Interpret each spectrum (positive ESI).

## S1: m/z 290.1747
82.0656 8.4 <C5H8N+>
105.0337 16.9 <C7H5O+ (C10H19NO2 lost)>
119.0492 3.4
124.1121 3.5
150.0913 6.9 <C9H12NO+ (C8H12O2 lost)>
168.1017 100.0 <C9H14NO2+ (C8H10O lost)>
272.1275 3.7
290.1735 11.1 <precursor>
-> Ion formula probably C17H24NO3+. Class: Tropane alkaloids. Estimated probability 0.83. Eluted at 3.9 min.

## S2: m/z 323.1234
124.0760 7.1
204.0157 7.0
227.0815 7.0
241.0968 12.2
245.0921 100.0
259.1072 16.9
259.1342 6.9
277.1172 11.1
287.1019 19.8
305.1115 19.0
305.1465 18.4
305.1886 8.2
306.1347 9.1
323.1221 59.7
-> Losses from the precursor: CH2O2 + H2O to 259.1072. Candidate ion formulas, none certain: C15H19N2O6+ 0.88. The first would be C15H18N2O6 as [M+H]+. Under C15H19N2O6+: fragment formulas: 245.0921 C13H13N2O3+, 241.0968 C14H13N2O2+, 227.0815 C13H11N2O2+, 124.0760 C7H10NO+. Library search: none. Eluted at 4.0 min.

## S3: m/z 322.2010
99.0443 1.6 <C5H7O2+>
124.0760 1.2 <C7H10NO+ (C11H18O3 lost)>
147.1168 2.8 <C11H15+ (C7H13NO4 lost)>
152.0700 1.4 <C8H10NO2+ (C10H18O2 lost)>
206.1537 1.3 <C13H20NO+ (C5H8O3 lost)>
262.1817 1.5
277.1545 1.2
286.1815 2.4 <C18H24NO2+ (2 H2O lost)>
304.1207 2.6
304.1573 4.1
304.1921 11.2 <C18H26NO3+ (H2O lost)>
304.2271 1.3
305.1487 1.5
322.2023 100.0 <precursor>
-> C18H28NO4+; most likely C18H27NO4 as [M+H]+. No structure assigned. Estimated probability 0.73. Eluted at 4.0 min.
Ranked candidates for C18H27NO4 [M+H]+: CC12CCC3C(CCC(=O)C3(C)CCC(=O)O)C1CCC(=O)N2: 0.29; other: 0.71

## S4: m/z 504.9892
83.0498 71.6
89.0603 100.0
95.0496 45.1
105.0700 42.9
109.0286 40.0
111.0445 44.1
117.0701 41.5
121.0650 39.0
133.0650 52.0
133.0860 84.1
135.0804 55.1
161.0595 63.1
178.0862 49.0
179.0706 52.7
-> Fragments with one fitting formula: 135.0804 C9H11O+, 121.0650 C8H9O+, 117.0701 C9H9+, 111.0445 C6H7O2+, 109.0286 C6H5O2+, 105.0700 C8H9+, 95.0496 C6H7O+, 89.0603 C4H9O2+, 83.0498 C5H7O+. Possible markers: 89.0603 (polyethylene glycol unit). No formula scored well. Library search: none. Eluted at 4.0 min.

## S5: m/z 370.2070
75.0448 31.7 <C3H7O2+>
83.0498 9.5 <C5H7O+>
99.0445 37.0 <C5H7O2+>
101.0602 16.3 <C5H9O2+>
111.0444 60.1 <C6H7O2+>
115.0757 27.6 <C6H11O2+>
143.0704 100.0 <C7H11O3+>
175.0968 17.1 <C8H15O4+ (C7H17NO5 lost)>
289.1438 9.2
317.1392 15.1
335.1106 11.7
335.1501 21.6
353.1613 11.0
370.2031 41.8
-> Ion formula probably C15H32NO9+. Estimated probability 0.56. Eluted at 4.1 min.

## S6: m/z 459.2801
87.0447 7.6 <C4H7O2+>
89.0603 100.0 <C4H9O2+ from *CCOCCO>
91.0548 2.0
93.0705 2.2
95.0496 3.1
97.0654 2.3
105.0701 2.2
109.0653 2.0
131.0705 2.1
133.0055 2.3
133.0861 63.1
177.1125 10.9 <C8H17O4+ from *CCOCCOCCOCCO>
221.1398 2.2
-> [M+H]+ of C20H42O11, probably decaethylene glycol, OCCOCCOCCOCCOCCOCCOCCOCCOCCOCCO. Class: Organooxygen compounds. Estimated probability 0.88. Eluted at 4.1 min.
Ranked candidates for C20H42O11 [M+H]+: decaethylene glycol, OCCOCCOCCOCCOCCOCCOCCOCCOCCOCCO: 0.88; other: 0.12

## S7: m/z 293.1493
109.0653 8.1 <C7H9O+ (C8H12N2O3 lost)>
124.0760 17.5 <C7H10NO+ (C8H11NO3 lost)>
136.0760 8.1 <C8H10NO+ (C7H11NO3 lost)>
138.0914 17.3 <C8H12NO+ (C7H9NO3 lost)>
204.1384 8.1 <C13H18NO+ (C2H3NO3 lost)>
230.1175 10.6 <C14H16NO2+ (CH5NO2 lost)>
232.1334 8.1 <C14H18NO2+ (CH3NO2 lost)>
247.1458 19.8
248.1280 19.5 <C14H18NO3+ (CH3NO lost)>
257.1269 8.5
261.1237 12.1 <C14H17N2O3+ (CH4O lost)>
275.1385 42.6
276.1229 24.9 <C15H18NO4+ (NH3 lost)>
293.1488 100.0 <precursor>
-> C15H21N2O4+; most likely C15H20N2O4 as [M+H]+. No structure assigned. Estimated probability 0.73. Eluted at 4.1 min.
Ranked candidates for C15H20N2O4 [M+H]+: Bripiodionen, CC(C)C1OC(=C2C(=O)C(CC(N)=O)N=C2O)C=CC1C: 0.17; Epiderstatin, CC1CC(C)C(O)=NC1=CC(=O)CC1CC(=O)N=C(O)C1: 0.09; other: 0.74

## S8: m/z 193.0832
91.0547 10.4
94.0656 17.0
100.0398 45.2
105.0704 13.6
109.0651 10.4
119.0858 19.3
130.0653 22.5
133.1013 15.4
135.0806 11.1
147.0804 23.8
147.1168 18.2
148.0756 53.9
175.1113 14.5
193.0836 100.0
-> C9H14NaO3+; most likely C9H14O3 as [M+Na]+. No structure assigned. Eluted at 4.1 min.

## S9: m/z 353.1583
109.0654 6.4 <C7H9O+>
187.1122 6.2 <C13H15O+ (C5H10O6 lost)>
209.0785 11.3
229.1222 8.8 <C15H17O2+ (C3H8O5 lost)>
265.1410 21.9
271.1332 8.8 <C17H19O3+ (CH6O4 lost)>
289.1445 11.3 <C17H21O4+ (CH2O2 + H2O lost)>
299.1288 7.7 <C18H19O4+ (3 H2O lost)>
317.1401 14.4
318.1374 6.4
335.1139 6.9
335.1524 18.8
336.1485 9.8
353.1583 100.0 <precursor>
-> C18H25O7+; most likely C18H24O7 as [M+H]+. No structure assigned. This scan alone may not settle the call. Estimated probability 0.91. Eluted at 4.1 min.

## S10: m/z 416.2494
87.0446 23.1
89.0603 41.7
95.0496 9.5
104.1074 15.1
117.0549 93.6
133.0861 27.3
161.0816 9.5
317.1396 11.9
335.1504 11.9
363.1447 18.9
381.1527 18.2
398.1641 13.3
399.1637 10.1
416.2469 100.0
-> Fragments with one fitting formula: 161.0816 C7H13O4+, 117.0549 C5H9O3+, 104.1074 C5H14NO+, 95.0496 C6H7O+, 89.0603 C4H9O2+, 87.0446 C4H7O2+. Possible markers: 104.1074 (choline), 89.0603 (polyethylene glycol unit). Candidate ion formulas, none certain: C17H38NO10+ 0.15. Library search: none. Eluted at 4.3 min.

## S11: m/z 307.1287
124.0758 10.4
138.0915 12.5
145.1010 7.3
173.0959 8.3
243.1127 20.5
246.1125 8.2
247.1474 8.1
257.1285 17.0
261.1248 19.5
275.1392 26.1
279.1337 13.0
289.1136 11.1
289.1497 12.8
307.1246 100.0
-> Losses from the precursor: CO to 279.1337, CH2O2 to 261.1248, CH2O2 + H2O to 243.1127. Fragments with one fitting formula: 145.1010 C11H13+, 138.0915 C8H12NO+, 124.0758 C7H10NO+. No formula scored well. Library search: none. Eluted at 4.4 min.

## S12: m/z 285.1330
109.0651 34.1 <C7H9O+ (C7H12O5 lost)>
111.0808 32.4 <C7H11O+ (C7H10O5 lost)>
127.0756 36.7 <C7H11O2+ (C7H10O4 lost)>
139.0754 33.1 <C8H11O2+ (C6H10O4 lost)>
159.0804 47.8 <C11H11O+ (C3H10O5 lost)>
168.1382 35.3
221.1163 34.2
223.1326 45.4 <C13H19O3+ (CH2O3 lost)>
225.9684 61.2
239.0000 88.3
249.1115 46.4
253.0969 100.0
267.1209 71.5
267.9788 56.3
-> Ion formula probably C14H21O6+. Estimated probability 0.60. Eluted at 4.4 min.

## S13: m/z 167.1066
79.0548 14.4 <C6H7+ (C4H8O2 lost)>
81.0704 15.7 <C6H9+ (C4H6O2 lost)>
84.9602 100.0
91.0547 11.6 <C7H7+ (C3H8O2 lost)>
93.0703 35.3 <C7H9+ (C3H6O2 lost)>
102.9706 22.1
105.0702 11.3 <C8H9+ (C2H6O2 lost)>
107.0859 94.6 <C8H11+ (C2H4O2 lost)>
109.0651 40.1 <C7H9O+ (C3H6O lost)>
121.1013 49.6
131.0856 13.8 <C10H11+ (2 H2O lost)>
137.0961 35.7 <C9H13O+ (CH2O lost)>
149.0961 73.9 <C10H13O+ (H2O lost)>
167.1065 57.2 <precursor>
-> Composition C10H15O2+; not identified further. Estimated probability 1.00. Eluted at 4.5 min.

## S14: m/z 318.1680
81.0705 83.4 <C6H9+>
82.0738 45.8
89.0602 100.0 <C4H9O2+>
93.0704 62.0 <C7H9+>
94.0737 42.9
95.0860 67.8 <C7H11+>
96.0893 40.7
107.0262 97.9 <C4H8ClO+>
107.0859 45.5 <C8H11+>
124.1203 42.3
133.0860 64.6
151.0520 64.8 <C6H12ClO2+ (C6H17NO4 lost)>
174.1360 64.1
301.1412 69.8 <C12H26ClO6+ (NH3 lost)>
-> C12H29ClNO6+; most likely C12H25ClO6 as [M+NH4]+. No structure assigned. This scan alone may not settle the call. Estimated probability 0.89. Eluted at 4.5 min.
Ranked candidates for C12H25ClO6 [M+NH4]+: OCCOCCOCCOCCOCCOCCCl: 0.43; other: 0.57

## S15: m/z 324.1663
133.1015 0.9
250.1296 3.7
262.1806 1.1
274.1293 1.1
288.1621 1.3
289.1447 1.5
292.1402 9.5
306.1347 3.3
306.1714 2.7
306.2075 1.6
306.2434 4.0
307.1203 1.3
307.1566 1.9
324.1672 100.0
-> Losses from the precursor: CH4O to 292.1402. No formula scored well. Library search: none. Eluted at 4.5 min.

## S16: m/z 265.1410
109.0650 9.7 <C7H9O+ (C6H13NaO3 lost)>
111.0444 11.7 <C6H7O2+ (C7H15NaO2 lost)>
159.1167 10.4 <C12H15+ (CH7NaO4 lost)>
187.1116 9.8 <C13H15O+ (H7NaO3 lost)>
201.1274 11.4
205.1213 10.9
207.0992 83.4 <C10H16NaO3+ (C3H6O lost)>
220.1334 12.5
229.1208 9.8
247.1071 10.0
247.1354 11.7
247.1417 10.6
248.1280 24.4
265.1427 100.0 <precursor>
-> C13H22NaO4+; most likely C13H22O4 as [M+Na]+. No structure assigned. This scan alone may not settle the call. Estimated probability 0.77. Eluted at 4.5 min.

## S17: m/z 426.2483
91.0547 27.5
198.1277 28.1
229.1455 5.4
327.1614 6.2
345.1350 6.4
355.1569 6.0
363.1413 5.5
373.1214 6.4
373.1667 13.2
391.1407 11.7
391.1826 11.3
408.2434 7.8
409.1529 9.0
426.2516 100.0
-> Ion formula probably C22H36NO7+. Eluted at 4.6 min.

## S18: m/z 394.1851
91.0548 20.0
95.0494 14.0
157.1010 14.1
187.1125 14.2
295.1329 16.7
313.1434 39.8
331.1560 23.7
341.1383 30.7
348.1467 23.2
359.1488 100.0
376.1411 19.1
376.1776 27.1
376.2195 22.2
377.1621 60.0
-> Losses from the precursor: H2O + NH3 to 359.1488. Fragments with one fitting formula: 95.0494 C6H7O+, 91.0548 C7H7+. Possible markers: 91.0548 (benzyl or tropylium). No formula scored well. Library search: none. Eluted at 4.6 min.

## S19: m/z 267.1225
83.0497 100.0 <C5H7O+ (C9H12O4 lost)>
125.0599 9.8 <C7H9O2+ (C7H10O3 lost)>
153.0546 16.4 <C8H9O3+ (C6H10O2 lost)>
159.1168 10.9 <C12H15+ (C2H4O5 lost)>
169.0473 39.1
181.0495 32.5 <C9H9O4+ (C5H10O lost)>
187.1118 12.0 <C13H15O+ (CH4O4 lost)>
205.1221 16.3 <C13H17O2+ (CH2O3 lost)>
211.0600 20.2 <C10H11O5+ (C4H8 lost)>
213.1274 16.0
231.1375 26.6
249.1131 10.8 <C14H17O4+ (H2O lost)>
249.1498 13.1
267.1219 31.0 <precursor>
-> C14H19O5+; most likely C14H18O5 as [M+H]+. No structure assigned. Estimated probability 0.78. Eluted at 4.6 min.

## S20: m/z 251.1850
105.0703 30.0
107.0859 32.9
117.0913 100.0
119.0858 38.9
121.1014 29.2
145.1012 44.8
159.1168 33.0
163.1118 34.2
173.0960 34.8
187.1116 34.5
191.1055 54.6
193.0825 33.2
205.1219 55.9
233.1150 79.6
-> Fragments with one fitting formula: 119.0858 C9H11+, 117.0913 C6H13O2+, 107.0859 C8H11+, 105.0703 C8H9+. No formula scored well. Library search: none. Eluted at 4.6 min.

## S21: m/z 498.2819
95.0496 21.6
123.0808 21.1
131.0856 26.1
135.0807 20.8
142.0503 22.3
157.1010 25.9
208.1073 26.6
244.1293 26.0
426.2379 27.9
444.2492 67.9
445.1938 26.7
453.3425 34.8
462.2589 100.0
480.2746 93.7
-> Fragments with one fitting formula: 142.0503 C6H8NO3+, 135.0807 C9H11O+, 131.0856 C10H11+, 95.0496 C6H7O+. No formula scored well. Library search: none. Eluted at 4.7 min.

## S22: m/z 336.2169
89.0602 22.1
90.0635 3.8
99.0444 11.4 <C5H7O2+>
120.0810 4.8 <C8H10N+>
133.0859 10.9
183.1015 15.9 <C10H15O3+ (C9H15NO lost)>
276.1955 8.0 <C17H26NO2+ (C2H4O2 lost)>
300.1964 4.3 <C19H26NO2+ (2 H2O lost)>
301.1648 39.3
318.1369 5.8
318.1718 6.6
318.2078 9.7 <C19H28NO3+ (H2O lost)>
319.1574 3.4
336.2180 100.0 <precursor>
-> Ion formula probably C19H30NO4+. Estimated probability 0.72. Eluted at 4.7 min.

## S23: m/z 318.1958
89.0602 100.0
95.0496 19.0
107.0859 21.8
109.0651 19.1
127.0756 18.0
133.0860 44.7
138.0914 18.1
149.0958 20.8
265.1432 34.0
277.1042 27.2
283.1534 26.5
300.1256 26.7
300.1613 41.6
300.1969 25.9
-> Fragments with one fitting formula: 138.0914 C8H12NO+, 127.0756 C7H11O2+, 109.0651 C7H9O+, 107.0859 C8H11+, 95.0496 C6H7O+, 89.0602 C4H9O2+. Possible markers: 89.0602 (polyethylene glycol unit). No formula scored well. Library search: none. Eluted at 4.7 min.

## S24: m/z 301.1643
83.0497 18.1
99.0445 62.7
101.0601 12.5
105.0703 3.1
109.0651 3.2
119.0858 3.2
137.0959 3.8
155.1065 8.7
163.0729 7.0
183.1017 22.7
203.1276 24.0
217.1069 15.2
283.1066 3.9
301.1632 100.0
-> Losses from the precursor: C6H10O4 to 155.1065. Candidate ion formulas, none certain: C15H25O6+ 0.85. The first would be C15H24O6 as [M+H]+. Under C15H25O6+: fragment formulas: 217.1069 C10H17O5+, 203.1276 C10H19O4+, 183.1017 C10H15O3+, 155.1065 C9H15O2+, 137.0959 C9H13O+, 119.0858 C9H11+, 109.0651 C7H9O+, 105.0703 C8H9+, 101.0601 C5H9O2+, 99.0445 C5H7O2+, 83.0497 C5H7O+. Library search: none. Eluted at 4.7 min.

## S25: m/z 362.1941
89.0602 100.0 <C4H9O2+>
95.0496 6.2 <C6H7O+>
107.0261 93.4 <C4H8ClO+>
133.0860 67.8
151.0520 73.4 <C6H12ClO2+>
177.1124 17.3 <C8H17O4+ (C6H16ClNO3 lost)>
195.0783 30.5 <C8H16ClO3+ (C6H17NO4 lost)>
220.1332 15.4
227.1431 9.1
344.1506 12.0
344.1868 8.0
344.2219 10.2
345.1682 51.8 <C14H30ClO7+ (NH3 lost)>
362.1951 67.0 <precursor>
-> [M+NH4]+ of C14H29ClO7; best candidate, uncertain: OCCOCCOCCOCCOCCOCCOCCCl. Class: Organooxygen compounds. Estimated probability 0.60. Eluted at 4.8 min.
Ranked candidates for C14H29ClO7 [M+NH4]+: OCCOCCOCCOCCOCCOCCOCCCl: 0.60; other: 0.40

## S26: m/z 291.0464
84.0449 13.8 <C4H6NO+>
96.0448 7.2 <C5H6NO+ (C5H9NO3S2 lost)>
109.0526 9.0
112.0395 22.4 <C5H6NO2+ (C5H9NO2S2 lost)>
130.0499 77.1 <C5H8NO3+ (C5H7NOS2 lost)>
140.0164 34.1 <C6H6NOS+ (C4H9NO3S lost)>
142.0323 7.2 <C6H8NOS+ (C4H7NO3S lost)>
142.0497 12.1 <C6H8NO3+ (C4H7NOS2 lost)>
168.0113 8.7 <C7H6NO2S+ (C3H9NO2S lost)>
188.0197 16.2 <C7H10NOS2+ (C3H5NO3 lost)>
205.1780 6.9
243.0432 100.0 <C9H11N2O4S+ (CH4S lost)>
273.1208 12.8
274.1069 10.7
-> C10H15N2O4S2+; most likely C10H14N2O4S2 as [M+H]+. No structure assigned. Estimated probability 0.71. Eluted at 4.8 min.

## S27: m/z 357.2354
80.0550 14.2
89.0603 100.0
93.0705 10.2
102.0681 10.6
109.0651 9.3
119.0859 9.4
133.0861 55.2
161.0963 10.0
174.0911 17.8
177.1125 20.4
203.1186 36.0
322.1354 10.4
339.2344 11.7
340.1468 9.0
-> Fragments with one fitting formula: 119.0859 C9H11+, 109.0651 C7H9O+, 93.0705 C7H9+, 89.0603 C4H9O2+. Possible markers: 89.0603 (polyethylene glycol unit). No formula scored well. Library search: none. Eluted at 4.9 min.

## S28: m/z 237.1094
107.0859 6.0 <C8H11+ (C3H7NaO4 lost)>
121.1014 6.0
131.0857 5.6 <C10H11+ (CH7NaO4 lost)>
135.0806 8.2 <C9H11O+ (C2H7NaO3 lost)>
145.1012 6.0 <C11H13+ (H5NaO4 lost)>
149.0962 7.4 <C10H13O+ (CH5NaO3 lost)>
163.0753 6.6 <C10H11O2+ (CH7NaO2 lost)>
173.0961 6.2
177.0907 10.5 <C11H13O2+ (H5NaO2 lost)>
191.1063 10.2
194.0968 7.7
219.1002 9.6 <C11H16NaO3+ (H2O lost)>
219.1364 8.8
237.1099 100.0 <precursor>
-> Ion formula probably C11H18NaO4+. Estimated probability 0.55. Eluted at 4.9 min.

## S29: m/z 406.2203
89.0603 100.0 <C4H9O2+>
107.0262 89.2 <C4H8ClO+>
109.0651 11.5 <C7H9O+>
133.0860 69.2
151.0520 70.7 <C6H12ClO2+>
177.1123 21.2 <C8H17O4+>
195.0784 39.6 <C8H16ClO3+>
370.1704 12.7
371.1455 14.0
388.1740 19.8
388.2228 12.5
389.1556 14.0
389.1939 36.7 <C16H34ClO8+ (NH3 lost)>
406.2246 41.3 <precursor>
-> [M+NH4]+ of C16H33ClO8; best candidate, uncertain: OCCOCCOCCOCCOCCOCCOCCOCCCl. Class: Organooxygen compounds. This scan alone may not settle the call. Estimated probability 0.62. Eluted at 5.0 min.
Ranked candidates for C16H33ClO8 [M+NH4]+: OCCOCCOCCOCCOCCOCCOCCOCCCl: 0.62; other: 0.38

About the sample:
Source given for the study: environmental samples
Acquired on: Q Exactive
Material: seawater extracted on PPL resin
Storage ph: 7
Treatment: xenobiotic mix spike
Setting: coastal seawater pier
Time: 20 h
Dose: 10 ng
Title: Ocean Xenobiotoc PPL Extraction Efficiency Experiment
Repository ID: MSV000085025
